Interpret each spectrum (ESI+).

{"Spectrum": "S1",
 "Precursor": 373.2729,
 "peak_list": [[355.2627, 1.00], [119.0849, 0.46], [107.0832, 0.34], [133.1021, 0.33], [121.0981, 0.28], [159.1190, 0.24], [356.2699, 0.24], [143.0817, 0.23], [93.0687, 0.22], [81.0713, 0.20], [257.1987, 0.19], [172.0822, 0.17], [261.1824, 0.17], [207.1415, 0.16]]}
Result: Composition C24H37O3+; not identified further. May be an in-source fragment. tR 3.7 min.

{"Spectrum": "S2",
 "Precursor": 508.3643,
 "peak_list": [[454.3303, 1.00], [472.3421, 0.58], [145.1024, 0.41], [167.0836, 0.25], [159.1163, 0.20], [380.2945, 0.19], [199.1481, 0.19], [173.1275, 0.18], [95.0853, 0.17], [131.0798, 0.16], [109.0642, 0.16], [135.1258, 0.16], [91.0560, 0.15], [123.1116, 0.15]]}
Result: Best ion formula, uncertain: C29H50NO6+. tR 3.8 min.

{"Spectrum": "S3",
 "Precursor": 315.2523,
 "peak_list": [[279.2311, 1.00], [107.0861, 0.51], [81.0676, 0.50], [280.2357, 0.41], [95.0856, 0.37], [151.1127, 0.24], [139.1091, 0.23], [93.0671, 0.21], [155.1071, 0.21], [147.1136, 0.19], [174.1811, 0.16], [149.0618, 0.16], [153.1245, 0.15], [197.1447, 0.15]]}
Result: Composition C18H35O4+; not identified further. Much of the strong signal is not assigned to this ion. tR 3.8 min.

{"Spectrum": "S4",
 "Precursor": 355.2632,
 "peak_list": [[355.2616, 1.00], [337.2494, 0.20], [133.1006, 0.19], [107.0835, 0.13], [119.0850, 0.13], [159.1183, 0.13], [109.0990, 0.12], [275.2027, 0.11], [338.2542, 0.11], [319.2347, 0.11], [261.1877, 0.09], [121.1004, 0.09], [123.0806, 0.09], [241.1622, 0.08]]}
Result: Composition C24H35O2+; not identified further. May be an in-source fragment. tR 3.8 min.

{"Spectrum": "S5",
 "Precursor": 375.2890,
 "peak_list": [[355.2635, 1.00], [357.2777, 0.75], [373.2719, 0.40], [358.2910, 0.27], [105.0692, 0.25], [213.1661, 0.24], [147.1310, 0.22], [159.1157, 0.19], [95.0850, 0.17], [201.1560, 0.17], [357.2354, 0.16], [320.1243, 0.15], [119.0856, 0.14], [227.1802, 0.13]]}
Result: Composition C24H39O3+; not identified further. May be an in-source fragment. tR 3.6 min.

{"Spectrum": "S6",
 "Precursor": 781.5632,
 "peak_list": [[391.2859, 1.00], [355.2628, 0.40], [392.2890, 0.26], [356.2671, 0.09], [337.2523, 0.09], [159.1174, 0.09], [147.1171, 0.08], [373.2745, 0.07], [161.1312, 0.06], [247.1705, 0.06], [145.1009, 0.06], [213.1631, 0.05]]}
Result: Composition C48H77O8+; not identified further. tR 3.7 min.

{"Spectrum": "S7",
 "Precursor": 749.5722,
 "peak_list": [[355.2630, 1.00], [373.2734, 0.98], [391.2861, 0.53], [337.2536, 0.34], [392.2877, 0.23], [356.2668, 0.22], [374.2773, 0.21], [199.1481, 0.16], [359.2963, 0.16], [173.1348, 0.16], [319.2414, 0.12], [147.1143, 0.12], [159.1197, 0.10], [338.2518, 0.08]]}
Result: Best ion formula, uncertain: C48H77O6+. This scan alone may not settle the call. Confidence 0.88. tR 3.8 min.
Annotated peaks: 199.1481 = C15H19+; 319.2414 = C24H31+; 355.2630 = C24H35O2+; 373.2734 = C24H37O3+

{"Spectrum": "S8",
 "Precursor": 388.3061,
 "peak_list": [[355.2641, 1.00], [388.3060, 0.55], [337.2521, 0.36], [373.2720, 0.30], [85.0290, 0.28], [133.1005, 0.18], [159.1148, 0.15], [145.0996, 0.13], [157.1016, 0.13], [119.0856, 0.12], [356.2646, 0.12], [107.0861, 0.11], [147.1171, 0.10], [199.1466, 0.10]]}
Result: Low-mass fragments fit 157.1016 C12H13+, 147.1171 C11H15+, 133.1005 C10H13+, 119.0856 C9H11+, 107.0861 C8H11+, 85.0290 C4H5O2+. Formula: undetermined. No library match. tR 3.8 min.

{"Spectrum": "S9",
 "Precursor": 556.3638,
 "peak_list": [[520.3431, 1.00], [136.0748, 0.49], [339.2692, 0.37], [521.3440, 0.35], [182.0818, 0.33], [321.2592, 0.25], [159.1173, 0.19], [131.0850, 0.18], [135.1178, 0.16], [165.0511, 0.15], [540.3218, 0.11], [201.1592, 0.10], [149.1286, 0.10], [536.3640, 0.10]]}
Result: Likely Tyr-DCA, CC(CCC(=O)NC(Cc1ccc(O)cc1)C(=O)O)C1CCC2C3CCC4CC(O)CCC4(C)C3CC(O)C12C or a close isomer (C33H49NO6, [M+H]+). Likely class: Steroids and steroid derivatives. Confidence 0.76. tR 3.9 min.
Structure candidates for C33H49NO6 [M+H]+, most likely first: Tyr-DCA, CC(CCC(=O)NC(Cc1ccc(O)cc1)C(=O)O)C1CCC2C3CCC4CC(O)CCC4(C)C3CC(O)C12C 11%; Tyr-CDCA, CC(CCC(=O)NC(Cc1ccc(O)cc1)C(=O)O)C1CCC2C3C(O)CC4CC(O)CCC4(C)C3CCC12C 7%; CC(CCC(=O)NC(Cc1ccccc1O)C(=O)O)C1CCC2C3CCC4CC(O)CCC4(C)C3CC(O)C12C (in silico) 5%; CC(CCC(=O)NC(Cc1cccc(O)c1)C(=O)O)C1CCC2C3CCC4CC(O)CCC4(C)C3CC(O)C12C (in silico) 4%; none of these 73%
Annotated peaks: 131.0850 = C10H11+; 136.0748 = C8H10NO+; 159.1173 = C12H15+; 520.3431 = C33H46NO4+ (loss of 2 H2O)

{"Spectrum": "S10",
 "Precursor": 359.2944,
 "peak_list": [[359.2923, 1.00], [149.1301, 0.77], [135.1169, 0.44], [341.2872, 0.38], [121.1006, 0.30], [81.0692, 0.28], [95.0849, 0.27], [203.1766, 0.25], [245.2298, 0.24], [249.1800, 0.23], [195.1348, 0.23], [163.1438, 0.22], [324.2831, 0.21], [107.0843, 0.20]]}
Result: Composition C24H39O2+; not identified further. This scan alone may not settle the call. tR 3.8 min.

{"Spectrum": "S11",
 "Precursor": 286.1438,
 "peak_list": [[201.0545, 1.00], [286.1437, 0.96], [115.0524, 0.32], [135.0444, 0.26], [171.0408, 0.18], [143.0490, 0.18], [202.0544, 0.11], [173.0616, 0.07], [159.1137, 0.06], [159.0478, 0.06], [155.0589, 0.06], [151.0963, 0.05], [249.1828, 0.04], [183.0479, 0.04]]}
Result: Composition C17H20NO3+; not identified further. Likely class: Benzodioxoles. This scan alone may not settle the call. Confidence 0.98. tR 3.8 min.
Annotated peaks: 135.0444 = C8H7O2+; 143.0490 = C10H7O+; 201.0545 = C12H9O3+ (loss of C5H11N); 286.1437 = C17H20NO3+ precursor

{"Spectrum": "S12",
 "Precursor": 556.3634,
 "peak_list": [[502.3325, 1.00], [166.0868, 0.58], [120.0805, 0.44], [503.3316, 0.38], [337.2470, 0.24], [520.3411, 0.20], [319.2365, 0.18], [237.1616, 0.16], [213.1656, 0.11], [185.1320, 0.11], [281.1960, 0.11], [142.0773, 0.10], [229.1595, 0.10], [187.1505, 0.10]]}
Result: Likely Phe-CA, CC(CCC(=O)NC(Cc1ccccc1)C(=O)O)C1CCC2C3C(O)CC4CC(O)CCC4(C)C3CC(O)C12C or a close isomer (C33H49NO6, [M+H]+). Likely class: Steroids and steroid derivatives. Confidence 0.76. tR 3.8 min.
Structure candidates for C33H49NO6 [M+H]+, most likely first: Phe-CA, CC(CCC(=O)NC(Cc1ccccc1)C(=O)O)C1CCC2C3C(O)CC4CC(O)CCC4(C)C3CC(O)C12C 47%; COC(=O)C(NC(=O)CCC(C)C1CCC2C3C(O)CC4CC(O)CCC4(C)C3CC(O)C12C)c1ccccc1 7%; CCOC(=O)c1cccc(NC(=O)CCC(C)C2CCC3C4C(O)CC5CC(O)CCC5(C)C4CC(O)C23C)c1 5%; CC(CCC(=O)NCC(=O)OCc1ccccc1)C1CCC2C3C(O)CC4CC(O)CCC4(C)C3CC(O)C12C 4%; none of these 37%
Annotated peaks: 120.0805 = C8H10N+; 185.1320 = C14H17+; 281.1960 = C13H29O6+; 502.3325 = C33H44NO3+ (loss of 3 H2O); 520.3411 = C33H46NO4+ (loss of 2 H2O)

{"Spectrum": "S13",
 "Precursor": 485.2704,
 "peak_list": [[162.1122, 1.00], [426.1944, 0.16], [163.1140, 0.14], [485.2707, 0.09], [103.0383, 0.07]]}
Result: Losses from the precursor: C3H9N to 426.1944. Low-mass fragments fit 162.1122 C7H16NO3+, 103.0383 C4H7O3+. Formula: undetermined. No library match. tR 3.7 min.

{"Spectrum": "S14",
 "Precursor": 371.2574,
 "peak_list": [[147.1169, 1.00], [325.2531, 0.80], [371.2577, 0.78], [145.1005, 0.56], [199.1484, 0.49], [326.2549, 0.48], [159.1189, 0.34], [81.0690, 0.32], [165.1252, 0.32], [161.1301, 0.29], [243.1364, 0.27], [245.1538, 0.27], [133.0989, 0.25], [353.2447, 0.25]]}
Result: Composition C24H35O3+; not identified further. tR 3.9 min.

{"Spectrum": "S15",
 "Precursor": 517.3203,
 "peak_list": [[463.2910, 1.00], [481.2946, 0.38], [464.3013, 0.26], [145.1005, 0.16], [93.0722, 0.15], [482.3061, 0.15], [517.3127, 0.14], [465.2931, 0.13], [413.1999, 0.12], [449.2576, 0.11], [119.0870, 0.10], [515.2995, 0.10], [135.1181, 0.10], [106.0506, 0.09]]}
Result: Composition C27H49O7S+; not identified further. This scan alone may not settle the call. tR 3.7 min.

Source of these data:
Source: Homo sapiens
Acquired on: maXis
Sample metadata: material: feces; extract: methanol-water (1:1); clinical group: liver cirrhosis; method: reverse phase C18, ESI positive, maXis II
Study: twin study
